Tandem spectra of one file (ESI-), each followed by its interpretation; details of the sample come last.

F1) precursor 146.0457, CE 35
55.6520 15
58.1252 17
59.8508 16
61.8020 16
81.5857 16
102.0557 100 C4H8NO2- (loss of CO2)
106.8547 18
119.4487 18
128.0346 28 C5H6NO3- (loss of H2O)
Annotation: Ion C5H8NO4-, likely [M-H]- of C5H9NO4; structure open. (p = 0.97). Elutes at 400 s.
Ranked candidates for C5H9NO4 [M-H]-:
glutamic acid, NC(CCC(=O)O)C(=O)O (0.32)
threo-beta-Methylaspartic acid, CC(C(=O)O)C(N)C(=O)O (0.06)
other (0.62)

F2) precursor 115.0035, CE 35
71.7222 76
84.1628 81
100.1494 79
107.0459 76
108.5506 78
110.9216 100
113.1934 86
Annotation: Ion formula probably C4H3O4-. A better scan would help confirm this. Much of the strong signal is not assigned to this ion. The spectrum may be mixed. Elutes at 398 s.

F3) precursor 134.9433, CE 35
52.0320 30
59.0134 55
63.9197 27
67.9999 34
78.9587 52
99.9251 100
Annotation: Reads as inorganic or metal-containing ion. A better scan would help confirm this. (p = 0.78) The spectrum may be mixed. Elutes at 398 s.

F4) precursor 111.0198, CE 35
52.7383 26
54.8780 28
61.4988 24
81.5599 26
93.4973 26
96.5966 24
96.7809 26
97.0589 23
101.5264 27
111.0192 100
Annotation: Ion formula probably C4H3N2O2-. A better scan would help confirm this. Much of the strong signal is not assigned to this ion. Elutes at 401 s.

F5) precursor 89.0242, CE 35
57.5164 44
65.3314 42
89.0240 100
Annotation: Ion formula probably C3H5O3-. A better scan would help confirm this. Elutes at 398 s.

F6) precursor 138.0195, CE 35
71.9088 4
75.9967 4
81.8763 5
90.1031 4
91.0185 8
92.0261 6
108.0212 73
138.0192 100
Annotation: Ion C6H4NO3-, likely [M-H]- of C6H5NO3; structure open. Elutes at 399 s.

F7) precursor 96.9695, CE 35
60.9928 7
78.9587 100 O3P- (loss of H2O)
96.9692 5 precursor
Annotation: Ion formula H2O4P-; adduct and structure open. May be an in-source fragment. (p = 0.97). Elutes at 401 s.

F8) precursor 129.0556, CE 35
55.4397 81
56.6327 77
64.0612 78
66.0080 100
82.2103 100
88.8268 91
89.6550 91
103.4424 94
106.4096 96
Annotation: Ion formula probably C6H9O3-. A better scan would help confirm this. Much of the strong signal is not assigned to this ion. Elutes at 399 s.

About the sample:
Source: Vibrio cholerae
Mass spectrometer: Thermo Fusion Orbitrap
Study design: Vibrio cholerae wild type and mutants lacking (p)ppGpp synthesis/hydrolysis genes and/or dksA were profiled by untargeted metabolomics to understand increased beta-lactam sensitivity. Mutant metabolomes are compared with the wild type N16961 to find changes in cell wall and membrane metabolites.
Sample metadata: method: hilic neg; material: bacterial cells; strain: N16961 background
Title: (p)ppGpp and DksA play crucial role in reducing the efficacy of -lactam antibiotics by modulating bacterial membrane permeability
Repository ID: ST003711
